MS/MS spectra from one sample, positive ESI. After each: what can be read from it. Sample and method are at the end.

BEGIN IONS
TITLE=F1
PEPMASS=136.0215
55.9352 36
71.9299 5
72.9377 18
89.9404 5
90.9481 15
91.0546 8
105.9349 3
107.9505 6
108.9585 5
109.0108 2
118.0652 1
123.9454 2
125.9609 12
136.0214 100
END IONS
Likely inorganic or metal-containing ion. Elutes at 0.1 min.

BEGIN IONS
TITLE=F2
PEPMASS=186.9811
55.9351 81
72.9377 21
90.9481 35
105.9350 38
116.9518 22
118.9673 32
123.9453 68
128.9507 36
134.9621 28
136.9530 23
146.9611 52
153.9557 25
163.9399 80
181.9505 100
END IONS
Likely inorganic or metal-containing ion. Elutes at 0.0 min.

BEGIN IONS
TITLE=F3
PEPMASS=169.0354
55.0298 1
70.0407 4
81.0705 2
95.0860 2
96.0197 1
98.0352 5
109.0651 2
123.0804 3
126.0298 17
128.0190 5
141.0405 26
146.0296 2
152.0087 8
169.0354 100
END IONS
Likely Uric acid, O=c1[nH]c(=O)c2[nH]c(O)nc2[nH]1 (C5H4N4O3, [M+H]+). Class: Imidazopyrimidines. Elutes at 1.5 min.
Fragment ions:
- 169.0354 = precursor
- 141.0405 = C4H5N4O2+ (CO lost)
- 126.0298 = C4H4N3O2+ (HNCO lost)
- 98.0352 = C3H4N3O+ (C2HNO2 lost)
- 96.0197 = C3H2N3O+ (C2H3NO2 lost)
- 55.0298 = C2H3N2+
Candidates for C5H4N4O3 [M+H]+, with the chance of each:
- Uric acid, O=c1[nH]c(=O)c2[nH]c(O)nc2[nH]1 0.85
- 2,4-dihydro-1H-pyrazolo[4,3-d]pyrimidine-3,5,7-trione, O=c1[nH]c(=O)c2[nH][nH]c(=O)c2[nH]1 0.04
- something else 0.11

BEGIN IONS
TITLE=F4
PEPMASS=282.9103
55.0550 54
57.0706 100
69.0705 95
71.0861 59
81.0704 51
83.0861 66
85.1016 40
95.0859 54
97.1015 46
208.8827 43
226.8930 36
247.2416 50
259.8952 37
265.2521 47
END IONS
Fragments with one fitting formula: 81.0704 C6H9+, 71.0861 C5H11+. Elutes at 0.0 min.

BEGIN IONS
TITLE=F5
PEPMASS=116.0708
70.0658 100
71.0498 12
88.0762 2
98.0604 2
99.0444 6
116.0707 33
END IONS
Ion C5H10NO2+, likely [M+H]+ of C5H9NO2; structure open. Elutes at 1.9 min.
Fragment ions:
- 116.0707 = precursor
- 99.0444 = C5H7O2+ (NH3 lost)
- 71.0498 = C4H7O+ (CH3NO lost)
- 70.0658 = C4H8N+ (CH2O2 lost)
Candidates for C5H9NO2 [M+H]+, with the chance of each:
- 4-aminopent-4-enoic acid, C=C(N)CCC(=O)O 0.06
- 6-aminooxan-2-one, NC1CCCC(=O)O1 0.04
- Proline, O=C(O)C1CCCN1 0.03
- something else 0.87

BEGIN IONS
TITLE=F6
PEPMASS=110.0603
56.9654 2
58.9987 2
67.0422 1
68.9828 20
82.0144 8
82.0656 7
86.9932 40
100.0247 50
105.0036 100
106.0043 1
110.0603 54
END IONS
Best ion formula, uncertain: C6H8NO+. Another ion of the same compound would help confirm this. Much of the strong signal is not assigned to this ion. Elutes at 0.7 min.

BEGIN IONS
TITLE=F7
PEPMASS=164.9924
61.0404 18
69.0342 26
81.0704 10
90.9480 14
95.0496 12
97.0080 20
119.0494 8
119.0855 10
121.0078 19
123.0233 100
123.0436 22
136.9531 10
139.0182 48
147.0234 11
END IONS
No annotation. Elutes at 2.0 min.

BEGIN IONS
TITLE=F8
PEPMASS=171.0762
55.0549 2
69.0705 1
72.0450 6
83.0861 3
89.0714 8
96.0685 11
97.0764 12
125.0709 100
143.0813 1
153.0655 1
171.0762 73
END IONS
Tentatively 1-methyl-5-imidazolelactic acid, Cn1cncc1CC(O)C(=O)O (C7H10N2O3, [M+H]+). Class: Azoles. Elutes at 1.1 min.
Fragment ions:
- 171.0762 = precursor
- 125.0709 = C6H9N2O+ (CH2O2 lost)
- 97.0764 = C5H9N2+ (C2H2O3 lost)
- 89.0714 = C3H9N2O+ (C4H2O2 lost)
- 72.0450 = C3H6NO+ (C4H5NO2 lost)
Candidates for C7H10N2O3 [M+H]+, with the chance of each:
- 1-methyl-5-imidazolelactic acid, Cn1cncc1CC(O)C(=O)O 0.55
- 2-hydroxy-3-(1-methylimidazol-4-yl)propanoic acid, Cn1cnc(CC(O)C(=O)O)c1 0.07
- something else 0.38

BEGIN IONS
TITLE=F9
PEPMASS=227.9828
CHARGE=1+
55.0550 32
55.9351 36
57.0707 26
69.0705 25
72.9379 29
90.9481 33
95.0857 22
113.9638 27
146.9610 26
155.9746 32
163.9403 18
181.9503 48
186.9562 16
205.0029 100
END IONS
Likely iron adduct ion: FeC6H8N2O4+. Elutes at 0.1 min.

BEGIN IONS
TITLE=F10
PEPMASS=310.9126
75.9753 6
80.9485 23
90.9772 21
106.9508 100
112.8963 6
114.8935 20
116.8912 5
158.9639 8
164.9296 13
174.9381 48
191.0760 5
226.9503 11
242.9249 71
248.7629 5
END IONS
Likely inorganic or metal-containing ion. Elutes at 0.8 min.

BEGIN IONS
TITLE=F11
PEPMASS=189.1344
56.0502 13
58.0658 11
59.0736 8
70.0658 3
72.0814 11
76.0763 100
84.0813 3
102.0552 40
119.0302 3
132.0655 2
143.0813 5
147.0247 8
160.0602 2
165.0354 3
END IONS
Best ion formula, uncertain: C7H17N4O2+. Elutes at 0.9 min.
Fragment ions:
- 143.0813 = C6H11N2O2+ (CH6N2 lost)
- 102.0552 = C4H8NO2+ (C3H9N3 lost)
- 76.0763 = C3H10NO+
- 72.0814 = C4H10N+
- 58.0658 = C3H8N+
- 56.0502 = C3H6N+

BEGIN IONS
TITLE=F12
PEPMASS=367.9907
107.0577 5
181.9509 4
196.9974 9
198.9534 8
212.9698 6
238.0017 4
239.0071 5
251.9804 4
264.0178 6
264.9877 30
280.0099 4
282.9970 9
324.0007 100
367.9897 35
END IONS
Likely iron adduct ion: FeC9H14NO11+. Elutes at 1.9 min.

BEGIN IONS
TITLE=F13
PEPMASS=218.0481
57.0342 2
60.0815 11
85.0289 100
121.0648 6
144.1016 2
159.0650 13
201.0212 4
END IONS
Best ion formula, uncertain: C8H12NO4S+. Another ion of the same compound would help confirm this. Elutes at 2.5 min.
Fragment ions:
- 159.0650 = C7H11O4+ (CHNS lost)
- 121.0648 = C8H9O+ (H3NO3S lost)
- 85.0289 = C4H5O2+

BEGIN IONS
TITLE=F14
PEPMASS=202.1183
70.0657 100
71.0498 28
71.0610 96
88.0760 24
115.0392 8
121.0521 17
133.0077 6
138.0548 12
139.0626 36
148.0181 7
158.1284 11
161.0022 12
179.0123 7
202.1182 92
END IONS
[M+H]+ of C8H15N3O3; a weak lead is 2-Oxo-5-(3,3-dimethylguanidine-1-yl)pentanoic acid, CN(C)C(N)=NCCCC(=O)C(=O)O or something close to it. Class: Carboxylic acids and derivatives. Elutes at 1.5 min.
Fragment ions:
- 202.1182 = precursor
- 158.1284 = C7H16N3O+ (CO2 lost)
- 139.0626 = C7H9NO2+•
- 138.0548 = C7H8NO2+ (CH8N2O lost)
- 121.0521 = C7H7NO+•
- 115.0392 = C5H7O3+ (C3H9N3 lost)
- 88.0760 = C4H10NO+
- 71.0610 = C3H7N2+
- 71.0498 = C4H7O+
- 70.0657 = C4H8N+
Candidates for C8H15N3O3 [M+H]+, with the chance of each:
- 2-Oxo-5-(3,3-dimethylguanidine-1-yl)pentanoic acid, CN(C)C(N)=NCCCC(=O)C(=O)O 0.44
- 5-(3,3'-dimethylguanidino)-2-oxopentanoate, CN=C(NC)NCCCC(=O)C(=O)O 0.30
- something else 0.26

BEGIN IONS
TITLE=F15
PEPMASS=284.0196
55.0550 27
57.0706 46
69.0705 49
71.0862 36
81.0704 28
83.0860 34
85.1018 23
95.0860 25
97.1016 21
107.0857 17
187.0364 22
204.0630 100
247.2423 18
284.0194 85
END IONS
Ion C9H11NNaO6S+, likely [M+Na]+ of C9H11NO6S; structure open. Elutes at 2.2 min.
Fragment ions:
- 284.0194 = precursor
- 204.0630 = C9H11NNaO3+ (SO3 lost)
- 187.0364 = C9H8NaO3+ (H3NO3S lost)
- 107.0857 = C8H11+
- 95.0860 = C7H11+
- 83.0860 = C6H11+
- 81.0704 = C6H9+
- 69.0705 = C5H9+
- 57.0706 = C4H9+
- 55.0550 = C4H7+
Candidates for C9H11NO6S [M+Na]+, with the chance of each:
- tyrosine O-sulfate, NC(Cc1ccc(OS(=O)(=O)O)cc1)C(=O)O 0.15
- something else 0.85

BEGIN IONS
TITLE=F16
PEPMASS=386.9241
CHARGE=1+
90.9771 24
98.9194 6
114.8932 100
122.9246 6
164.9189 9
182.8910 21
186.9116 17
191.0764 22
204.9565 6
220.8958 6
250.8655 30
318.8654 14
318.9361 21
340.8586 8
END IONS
Likely inorganic or metal-containing ion. Elutes at 0.8 min.

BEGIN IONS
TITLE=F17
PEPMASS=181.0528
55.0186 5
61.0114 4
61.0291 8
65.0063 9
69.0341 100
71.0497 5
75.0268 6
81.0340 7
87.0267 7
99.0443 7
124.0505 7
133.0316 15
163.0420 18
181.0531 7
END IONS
Ion C6H13O4S+, likely [M+H]+ of C6H12O4S; structure open. Elutes at 1.3 min.
Fragment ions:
- 181.0531 = precursor
- 163.0420 = C6H11O3S+ (H2O lost)
- 133.0316 = C5H9O2S+ (CH4O2 lost)
- 99.0443 = C5H7O2+ (CH6O2S lost)
- 87.0267 = C4H7S+ (C2H6O4 lost)
- 81.0340 = C5H5O+
- 75.0268 = C3H7S+
- 71.0497 = C4H7O+
- 69.0341 = C4H5O+
- 65.0063 = CH5OS+
- 61.0291 = C2H5O2+
- 61.0114 = C2H5S+
- 55.0186 = C3H3O+

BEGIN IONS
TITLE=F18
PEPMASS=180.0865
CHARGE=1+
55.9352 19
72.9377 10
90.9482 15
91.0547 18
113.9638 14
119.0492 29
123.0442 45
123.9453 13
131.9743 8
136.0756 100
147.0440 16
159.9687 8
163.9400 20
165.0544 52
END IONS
Best ion formula, uncertain: C6H14NO5+. Another ion of the same compound would help confirm this. Much of the strong signal is not assigned to this ion. Elutes at 2.2 min.

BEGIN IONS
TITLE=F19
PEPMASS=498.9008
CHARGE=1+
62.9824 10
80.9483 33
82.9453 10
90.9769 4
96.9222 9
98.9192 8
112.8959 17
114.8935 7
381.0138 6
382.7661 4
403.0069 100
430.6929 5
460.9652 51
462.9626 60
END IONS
Likely inorganic or metal-containing ion. Elutes at 0.8 min.

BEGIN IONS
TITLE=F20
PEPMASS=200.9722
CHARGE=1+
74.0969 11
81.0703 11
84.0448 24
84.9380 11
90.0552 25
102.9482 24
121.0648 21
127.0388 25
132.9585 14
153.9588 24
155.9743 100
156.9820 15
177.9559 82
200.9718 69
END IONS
Likely inorganic or metal-containing ion. Elutes at 2.5 min.

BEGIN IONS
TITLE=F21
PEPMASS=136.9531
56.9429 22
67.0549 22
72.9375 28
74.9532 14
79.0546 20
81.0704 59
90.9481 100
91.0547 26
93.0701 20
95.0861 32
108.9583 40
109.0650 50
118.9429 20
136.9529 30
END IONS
Likely iron adduct ion: FeCH5O4+. Elutes at 0.1 min.

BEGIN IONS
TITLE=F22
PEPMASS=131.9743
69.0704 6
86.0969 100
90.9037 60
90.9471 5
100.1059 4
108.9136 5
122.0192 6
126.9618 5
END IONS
Unknown. Elutes at 0.1 min.

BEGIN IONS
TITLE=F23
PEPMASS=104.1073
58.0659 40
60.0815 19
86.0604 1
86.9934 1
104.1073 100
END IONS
Likely Choline, C[N+](C)(C)CCO (C5H14NO, [M]+). Class: Organonitrogen compounds. Elutes at 1.0 min.
Fragment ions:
- 104.1073 = precursor
- 60.0815 = C3H10N+ protonated trimethylamine
- 58.0659 = C3H8N+ dimethyliminium
Candidates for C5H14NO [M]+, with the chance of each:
- Choline, C[N+](C)(C)CCO 0.79
- something else 0.21

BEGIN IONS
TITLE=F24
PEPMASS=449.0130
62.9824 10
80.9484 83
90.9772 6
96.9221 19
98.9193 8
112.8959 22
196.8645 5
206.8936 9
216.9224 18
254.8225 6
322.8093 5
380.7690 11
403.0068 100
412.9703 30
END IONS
Likely inorganic or metal-containing ion. Elutes at 0.8 min.

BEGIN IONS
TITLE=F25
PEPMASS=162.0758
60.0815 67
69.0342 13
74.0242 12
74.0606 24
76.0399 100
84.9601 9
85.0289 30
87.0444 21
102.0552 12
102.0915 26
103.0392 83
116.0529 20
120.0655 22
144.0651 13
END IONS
Ion C6H12NO4+, likely [M+H]+ of C6H11NO4; structure open. Class: Carboxylic acids and derivatives. Elutes at 1.4 min.
Fragment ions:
- 144.0651 = C6H10NO3+ (H2O lost)
- 120.0655 = C4H10NO3+ (C2H2O lost)
- 103.0392 = C4H7O3+ (C2H5NO lost)
- 102.0552 = C4H8NO2+ (C2H4O2 lost)
- 87.0444 = C4H7O2+ (C2H5NO2 lost)
- 85.0289 = C4H5O2+ (C2H7NO2 lost)
- 76.0399 = C2H6NO2+ (C4H6O2 lost)
- 74.0606 = C3H8NO+ (C3H4O3 lost)
- 74.0242 = C2H4NO2+ (C4H8O2 lost)
- 69.0342 = C4H5O+ (C2H7NO3 lost)
- 60.0815 = C3H10N+
Candidates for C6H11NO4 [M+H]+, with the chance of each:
- N-acetyl-threonine, CC(=O)NC(C(=O)O)C(C)O 0.15
- 3-hydroxybutyroyl glycine, CC(O)CC(=O)NCC(=O)O 0.10
- something else 0.75

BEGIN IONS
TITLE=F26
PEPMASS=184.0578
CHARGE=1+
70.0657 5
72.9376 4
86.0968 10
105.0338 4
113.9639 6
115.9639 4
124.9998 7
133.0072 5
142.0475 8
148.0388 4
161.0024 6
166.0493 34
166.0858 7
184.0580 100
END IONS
Ion C6H11NNaO4+, likely [M+Na]+ of C6H11NO4; structure open. Elutes at 1.4 min.

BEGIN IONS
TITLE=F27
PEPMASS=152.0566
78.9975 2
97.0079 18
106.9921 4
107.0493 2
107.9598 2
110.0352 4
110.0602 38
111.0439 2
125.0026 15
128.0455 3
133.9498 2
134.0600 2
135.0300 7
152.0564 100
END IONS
Composition C5H6N5O+; not identified further. Elutes at 2.5 min.

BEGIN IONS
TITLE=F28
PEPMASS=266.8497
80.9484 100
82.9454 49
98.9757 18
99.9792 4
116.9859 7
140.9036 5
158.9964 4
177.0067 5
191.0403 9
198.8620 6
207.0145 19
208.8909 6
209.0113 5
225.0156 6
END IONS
Likely inorganic or metal-containing ion. Elutes at 0.8 min.

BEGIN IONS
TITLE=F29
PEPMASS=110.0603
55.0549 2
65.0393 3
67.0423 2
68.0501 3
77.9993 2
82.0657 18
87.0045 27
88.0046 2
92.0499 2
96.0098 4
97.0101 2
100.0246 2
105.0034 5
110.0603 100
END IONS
Best ion formula, uncertain: C6H8NO+. Possibly formed in the source. Elutes at 0.1 min.

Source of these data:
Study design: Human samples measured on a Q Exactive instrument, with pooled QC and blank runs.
Method: Q Exactive
Run type: pooled QC
Title: data grenoble-08-06-2020-blabla
Keywords: chu
Repository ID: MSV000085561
